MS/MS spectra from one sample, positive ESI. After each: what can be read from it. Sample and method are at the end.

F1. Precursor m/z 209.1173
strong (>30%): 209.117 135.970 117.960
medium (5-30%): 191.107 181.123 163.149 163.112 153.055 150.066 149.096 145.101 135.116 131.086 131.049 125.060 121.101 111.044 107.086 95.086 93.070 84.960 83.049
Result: The ion is C12H17O3+. Estimated probability 0.99. RT = 607 s.
Annotated peaks: 83.049: C5H7O+ (loss of C7H10O2) | 93.070: C7H9+ (loss of C5H8O3) | 95.086: C7H11+ (loss of C5H6O3) | 107.086: C8H11+ (loss of C4H6O3) | 111.044: C6H7O2+ (loss of C6H10O) | 121.101: C9H13+ (loss of C3H4O3) | 125.060: C7H9O2+ (loss of C5H8O) | 131.049: C9H7O+ (loss of C3H10O2) | 131.086: C10H11+ (loss of C2H6O3) | 135.116: C10H15+ (loss of C2H2O3) | 145.101: C11H13+ (loss of CH2O2 + H2O) | 149.096: C10H13O+ (loss of C2H4O2) | 153.055: C8H9O3+ (loss of C4H8) | 163.112: C11H15O+ (loss of CH2O2) | 181.123: C11H17O2+ (loss of CO) | 191.107: C12H15O2+ (loss of H2O) | 209.117: C12H17O3+ (precursor)

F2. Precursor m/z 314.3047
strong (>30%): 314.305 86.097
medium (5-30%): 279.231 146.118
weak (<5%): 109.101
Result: Tentative composition C19H40NO2+. Estimated probability 0.78. RT = 612 s.
Candidates for C19H39NO2 [M+H]+, with the chance of each: dodecyl 3-(diethylamino)propanoate, CCCCCCCCCCCCOC(=O)CCN(CC)CC: 0.25 | none of these: 0.75
Annotated peaks: 86.097: C5H12N+ | 146.118: C7H16NO2+ (loss of C12H24) | 314.305: C19H40NO2+ (precursor)

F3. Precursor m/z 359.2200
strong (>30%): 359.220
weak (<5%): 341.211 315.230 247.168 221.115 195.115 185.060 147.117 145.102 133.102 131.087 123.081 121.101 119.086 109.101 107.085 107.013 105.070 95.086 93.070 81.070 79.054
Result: Tentative composition C20H32NaO4+. Estimated probability 0.81. RT = 620 s.
Annotated peaks: 79.054: C6H7+ | 81.070: C6H9+ | 93.070: C7H9+ | 95.086: C7H11+ | 105.070: C8H9+ | 107.085: C8H11+ | 109.101: C8H13+ | 119.086: C9H11+ | 121.101: C9H13+ | 123.081: C8H11O+ | 133.102: C10H13+ | 145.102: C11H13+ | 147.117: C11H15+ | 221.115: C11H18NaO3+ (loss of C9H14O) | 315.230: C19H32NaO2+ (loss of CO2) | 359.220: C20H32NaO4+ (precursor)

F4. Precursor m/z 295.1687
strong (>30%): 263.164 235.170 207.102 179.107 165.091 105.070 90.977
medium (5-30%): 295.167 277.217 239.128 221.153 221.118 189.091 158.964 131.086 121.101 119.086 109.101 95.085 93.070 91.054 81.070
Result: Tentative composition C20H23O2+. Possibly formed in the source. Estimated probability 0.64. RT = 624 s.
Annotated peaks: 81.070: C6H9+ | 91.054: C7H7+ | 93.070: C7H9+ | 95.085: C7H11+ | 105.070: C8H9+ (loss of C12H14O2) | 109.101: C8H13+ (loss of C12H10O2) | 119.086: C9H11+ (loss of C11H12O2) | 121.101: C9H13+ (loss of C11H10O2) | 131.086: C10H11+ (loss of C10H12O2) | 165.091: C10H13O2+ (loss of C10H10) | 179.107: C11H15O2+ (loss of C9H8) | 189.091: C12H13O2+ (loss of C8H10) | 295.167: C20H23O2+ (precursor)

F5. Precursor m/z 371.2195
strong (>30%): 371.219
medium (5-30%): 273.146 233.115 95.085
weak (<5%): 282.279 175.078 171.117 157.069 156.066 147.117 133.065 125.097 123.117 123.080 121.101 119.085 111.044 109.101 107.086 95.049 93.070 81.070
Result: Tentative composition C21H32NaO4+. Estimated probability 0.86. RT = 625 s.
Annotated peaks: 81.070: C6H9+ | 93.070: C7H9+ | 95.049: C6H7O+ | 95.085: C7H11+ | 107.086: C8H11+ | 109.101: C8H13+ | 111.044: C6H7O2+ | 119.085: C9H11+ | 121.101: C9H13+ | 123.080: C8H11O+ | 123.117: C9H15+ | 125.097: C8H13O+ | 133.065: C9H9O+ | 147.117: C11H15+ | 171.117: C13H15+ | 233.115: C12H18NaO3+ (loss of C9H14O) | 273.146: C15H22NaO3+ (loss of C6H10O) | 371.219: C21H32NaO4+ (precursor)

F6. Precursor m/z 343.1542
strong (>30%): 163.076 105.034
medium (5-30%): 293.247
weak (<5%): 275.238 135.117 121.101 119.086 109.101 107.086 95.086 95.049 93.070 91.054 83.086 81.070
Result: Tentatively Di(propylene glycol) dibenzoate, CC(COCC(C)OC(=O)c1ccccc1)OC(=O)c1ccccc1 (C20H22O5, [M+H]+). Likely class: Benzene and substituted derivatives. Estimated probability 0.59. RT = 629 s.
Candidates for C20H22O5 [M+H]+, with the chance of each: Di(propylene glycol) dibenzoate, CC(COCC(C)OC(=O)c1ccccc1)OC(=O)c1ccccc1: 0.59 | 2-(2-benzoyloxypropoxy)propyl benzoate, CC(COC(=O)c1ccccc1)OCC(C)OC(=O)c1ccccc1: 0.11 | 3-(3-benzoyloxypropoxy)propyl benzoate, O=C(OCCCOCCCOC(=O)c1ccccc1)c1ccccc1: 0.10 | 2-(1-benzoyloxypropan-2-yloxy)propyl benzoate, CC(COC(=O)c1ccccc1)OC(C)COC(=O)c1ccccc1: 0.09 | none of these: 0.11
Annotated peaks: 81.070: C6H9+ | 95.086: C7H11+ | 105.034: C7H5O+ | 109.101: C8H13+ | 121.101: C9H13+ | 163.076: C10H11O2+ (loss of C10H12O3)

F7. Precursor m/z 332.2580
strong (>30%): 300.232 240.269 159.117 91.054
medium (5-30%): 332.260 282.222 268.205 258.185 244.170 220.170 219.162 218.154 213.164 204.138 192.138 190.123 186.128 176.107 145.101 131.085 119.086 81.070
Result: C21H34NO2+; most likely C21H33NO2 as [M+H]+. No structure assigned. Estimated probability 0.88. RT = 634 s.
Annotated peaks: 81.070: C6H9+ | 91.054: C7H7+ | 119.086: C9H11+ | 131.085: C10H11+ | 145.101: C11H13+ (loss of C10H21NO2) | 159.117: C12H15+ (loss of C9H19NO2) | 176.107: C11H14NO+ (loss of C10H20O) | 186.128: C13H16N+ (loss of C8H18O2) | 190.123: C12H16NO+ (loss of C9H18O) | 192.138: C12H18NO+ (loss of C9H16O) | 204.138: C13H18NO+ (loss of C8H16O) | 213.164: C16H21+ (loss of C5H13NO2) | 218.154: C14H20NO+ (loss of C7H14O) | 219.162: C14H21NO+• | 220.170: C14H22NO+ (loss of C7H12O) | 244.170: C16H22NO+ (loss of C5H12O) | 258.185: C17H24NO+ (loss of C4H10O) | 282.222: C20H28N+ (loss of CH6O2) | 300.232: C20H30NO+ (loss of CH4O) | 332.260: C21H34NO2+ (precursor)

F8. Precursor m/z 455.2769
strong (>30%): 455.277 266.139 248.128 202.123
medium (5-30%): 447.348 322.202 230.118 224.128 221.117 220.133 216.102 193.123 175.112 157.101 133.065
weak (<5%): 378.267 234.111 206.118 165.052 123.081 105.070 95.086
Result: Small ions: 157.101 C12H13+. Formula candidates: C23H39N2O7+ (score 0.09, explains 91%). RT = 645 s

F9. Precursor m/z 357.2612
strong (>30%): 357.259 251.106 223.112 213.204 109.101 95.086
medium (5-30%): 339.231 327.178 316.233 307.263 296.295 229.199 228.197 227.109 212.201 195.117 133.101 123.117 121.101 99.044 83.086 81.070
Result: Small ions: 133.101 C10H13+, 123.117 C9H15+, 121.101 C9H13+, 109.101 C8H13+, 99.044 C5H7O2+, 95.086 C7H11+, 83.086 C6H11+, 81.070 C6H9+. RT = 646 s

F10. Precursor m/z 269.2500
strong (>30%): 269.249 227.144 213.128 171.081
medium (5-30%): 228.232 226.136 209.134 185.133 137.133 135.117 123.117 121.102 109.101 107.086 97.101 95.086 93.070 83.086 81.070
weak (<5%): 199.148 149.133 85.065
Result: Not annotated. RT = 646 s

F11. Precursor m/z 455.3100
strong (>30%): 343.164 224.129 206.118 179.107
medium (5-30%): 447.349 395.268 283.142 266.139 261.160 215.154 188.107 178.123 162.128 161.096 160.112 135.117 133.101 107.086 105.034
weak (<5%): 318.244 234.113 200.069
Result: Small ions: 162.128 C11H16N+, 160.112 C11H14N+, 135.117 C10H15+, 133.101 C10H13+, 107.086 C8H11+. RT = 649 s

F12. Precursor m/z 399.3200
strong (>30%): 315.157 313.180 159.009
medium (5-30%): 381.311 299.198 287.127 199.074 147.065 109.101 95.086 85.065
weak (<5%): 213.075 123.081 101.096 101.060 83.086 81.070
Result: Small ions: 109.101 C8H13+, 95.086 C7H11+, 85.065 C5H9O+. RT = 650 s

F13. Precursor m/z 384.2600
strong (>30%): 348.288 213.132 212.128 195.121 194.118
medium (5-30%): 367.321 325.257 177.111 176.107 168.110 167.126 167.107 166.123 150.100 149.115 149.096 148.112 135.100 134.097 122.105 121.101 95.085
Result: Small ions: 167.107 C10H15O2+, 166.123 C10H16NO+, 149.096 C10H13O+, 148.112 C10H14N+, 134.097 C9H12N+, 121.101 C9H13+, 95.085 C7H11+. RT = 652 s

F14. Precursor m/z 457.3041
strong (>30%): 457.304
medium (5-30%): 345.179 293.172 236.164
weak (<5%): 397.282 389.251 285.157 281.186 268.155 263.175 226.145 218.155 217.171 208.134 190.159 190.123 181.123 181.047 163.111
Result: Neutral losses: C2H4O2 to 397.282. Formula candidates: C20H46N2O7P+ (score 0.14, explains 82%). RT = 653 s

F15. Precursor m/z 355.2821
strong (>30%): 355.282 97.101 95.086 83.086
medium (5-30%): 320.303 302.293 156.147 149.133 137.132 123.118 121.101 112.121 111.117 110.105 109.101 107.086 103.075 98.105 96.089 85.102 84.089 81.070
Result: Tentatively 2-[2-(2-tridecoxyethoxy)ethoxy]ethanol, CCCCCCCCCCCCCOCCOCCOCCO or a related isomer (C19H40O4, [M+Na]+). Another ion of the same compound would help confirm this. Estimated probability 0.65. RT = 670 s.
Annotated peaks: 81.070: C6H9+ | 83.086: C6H11+ | 85.102: C6H13+ | 95.086: C7H11+ | 97.101: C7H13+ | 103.075: C5H11O2+ | 107.086: C8H11+ | 109.101: C8H13+ | 111.117: C8H15+ | 121.101: C9H13+ | 123.118: C9H15+ | 137.132: C10H17+ | 149.133: C11H17+ | 355.282: C19H40NaO4+ (precursor)

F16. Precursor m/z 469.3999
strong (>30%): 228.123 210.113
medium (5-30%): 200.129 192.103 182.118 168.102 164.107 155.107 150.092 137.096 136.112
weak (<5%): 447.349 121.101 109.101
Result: Formula candidates: C27H53N2O4+ (score 0.84, explains 93%). Top candidate: [M+H]+ of C27H52N2O4. Under C27H53N2O4+: assigned ions: 228.123 C11H18NO4+, 210.113 C11H16NO3+, 200.129 C10H18NO3+, 192.103 C11H14NO2+, 182.118 C10H16NO2+, 168.102 C9H14NO2+, 164.107 C10H14NO+, 155.107 C9H15O2+, 150.092 C9H12NO+, 137.096 C9H13O+, 136.112 C9H14N+. RT = 709 s

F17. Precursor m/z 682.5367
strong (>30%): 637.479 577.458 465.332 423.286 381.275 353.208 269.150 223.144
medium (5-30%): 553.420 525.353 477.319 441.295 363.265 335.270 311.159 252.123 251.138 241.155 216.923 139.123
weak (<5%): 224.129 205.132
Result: Neutral losses: C2H7N to 637.479. Small ions: 139.123 C8H15N2+. Formula candidates: C38H72N3O7+ (score 0.16, explains 89%). RT = 709 s

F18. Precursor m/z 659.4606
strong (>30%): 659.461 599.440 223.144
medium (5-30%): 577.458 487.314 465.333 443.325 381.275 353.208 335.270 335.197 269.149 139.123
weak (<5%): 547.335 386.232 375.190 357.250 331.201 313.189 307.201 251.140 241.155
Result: C36H64N2NaO7+; most likely C36H64N2O7 as [M+Na]+. No structure assigned. Estimated probability 0.88. RT = 727 s.
Annotated peaks: 139.123: C8H15N2+ | 223.144: C12H19N2O2+ | 241.155: C12H21N2O3+ | 251.140: C13H19N2O3+ | 269.149: C13H21N2O4+ | 307.201: C17H27N2O3+ | 331.201: C19H27N2O3+ | 335.197: C18H27N2O4+ | 375.190: C18H28N2NaO5+ | 381.275: C21H37N2O4+ | 443.325: C25H44N2NaO3+ | 487.314: C26H44N2NaO5+ (loss of C10H20O2) | 547.335: C28H48N2NaO7+ (loss of C8H16) | 577.458: C34H61N2O5+ (loss of C2H3NaO2) | 599.440: C34H60N2NaO5+ (loss of C2H4O2) | 659.461: C36H64N2NaO7+ (precursor)

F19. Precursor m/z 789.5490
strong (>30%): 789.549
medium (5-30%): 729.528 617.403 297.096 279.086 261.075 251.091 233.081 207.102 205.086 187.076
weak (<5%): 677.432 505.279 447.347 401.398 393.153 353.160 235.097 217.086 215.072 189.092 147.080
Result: Tentative composition C44H78NaO10+. Estimated probability 0.60. RT = 742 s.
Annotated peaks: 147.080: C10H11O+ | 187.076: C12H11O2+ | 205.086: C12H13O3+ | 207.102: C12H15O3+ | 217.086: C13H13O3+ | 233.081: C13H13O4+ | 235.097: C13H15O4+ | 261.075: C14H13O5+ | 279.086: C14H15O6+ | 297.096: C14H17O7+ | 353.160: C18H25O7+ | 393.153: C18H26NaO8+ | 401.398: C25H53O3+ | 447.347: C28H47O4+ | 505.279: C26H42NaO8+ | 617.403: C34H58NaO8+ (loss of C10H20O2) | 729.528: C42H74NaO8+ (loss of C2H4O2) | 789.549: C44H78NaO10+ (precursor)

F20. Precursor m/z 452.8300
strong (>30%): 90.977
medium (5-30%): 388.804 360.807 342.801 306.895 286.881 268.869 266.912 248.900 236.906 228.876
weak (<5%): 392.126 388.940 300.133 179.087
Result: Likely inorganic or metal-containing ion. Estimated probability 0.80. RT = 786 s

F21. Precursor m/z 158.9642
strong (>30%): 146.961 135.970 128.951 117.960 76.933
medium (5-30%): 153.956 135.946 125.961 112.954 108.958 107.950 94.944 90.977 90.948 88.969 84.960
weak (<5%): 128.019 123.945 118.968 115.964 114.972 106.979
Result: Likely inorganic or metal-containing ion. Estimated probability 0.80. RT = 786 s

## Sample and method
Organism: Pseudo-nitzschia delicatissima
Acquired on: Q-Exactive
Extract: filtered (DOM)
Material: culture dissolved organic matter
Study: Pseudonitzschia Metabolomes
